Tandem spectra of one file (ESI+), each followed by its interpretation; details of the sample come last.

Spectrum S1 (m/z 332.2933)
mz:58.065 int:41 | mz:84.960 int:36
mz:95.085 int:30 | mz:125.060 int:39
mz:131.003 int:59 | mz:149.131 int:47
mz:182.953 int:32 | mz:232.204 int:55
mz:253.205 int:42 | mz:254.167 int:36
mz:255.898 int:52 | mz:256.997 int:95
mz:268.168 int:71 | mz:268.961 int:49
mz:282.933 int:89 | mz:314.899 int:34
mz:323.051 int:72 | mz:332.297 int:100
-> Formula: undetermined. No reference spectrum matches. Eluted at 18.0 min.

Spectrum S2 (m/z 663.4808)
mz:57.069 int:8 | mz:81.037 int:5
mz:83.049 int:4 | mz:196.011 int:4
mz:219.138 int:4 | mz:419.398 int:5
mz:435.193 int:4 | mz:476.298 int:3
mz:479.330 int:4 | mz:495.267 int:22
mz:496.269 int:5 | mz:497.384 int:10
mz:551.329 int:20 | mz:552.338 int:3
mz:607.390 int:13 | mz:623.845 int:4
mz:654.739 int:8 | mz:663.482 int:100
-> Formula: undetermined. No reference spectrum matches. Eluted at 18.0 min.

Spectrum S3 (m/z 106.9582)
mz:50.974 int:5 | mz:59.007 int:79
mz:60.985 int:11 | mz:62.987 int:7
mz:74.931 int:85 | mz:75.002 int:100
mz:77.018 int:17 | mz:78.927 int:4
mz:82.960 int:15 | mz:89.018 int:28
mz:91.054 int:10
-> Precursor loses CH4O to 74.931. Formula: undetermined. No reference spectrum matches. Eluted at 18.2 min.

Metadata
Organism: Mus musculus
Acquired on: 6545 Q-TOF LC/MS
Preparation in this study: BALF extracted with chloroform-methanol-water (1:3:1); LC-MS/MS on Agilent 6545 Q-TOF, Poroshell 120 SB-C18 column (2.1x100 mm, 2.7 um), positive mode.
Extract: chloroform-methanol-water (1:3:1)
Health: healthy
Latitude and longitude as deposited: 40.00 N, 83.02 W
Material: bronchoalveolar lavage fluid
Treatment: untreated
Dataset: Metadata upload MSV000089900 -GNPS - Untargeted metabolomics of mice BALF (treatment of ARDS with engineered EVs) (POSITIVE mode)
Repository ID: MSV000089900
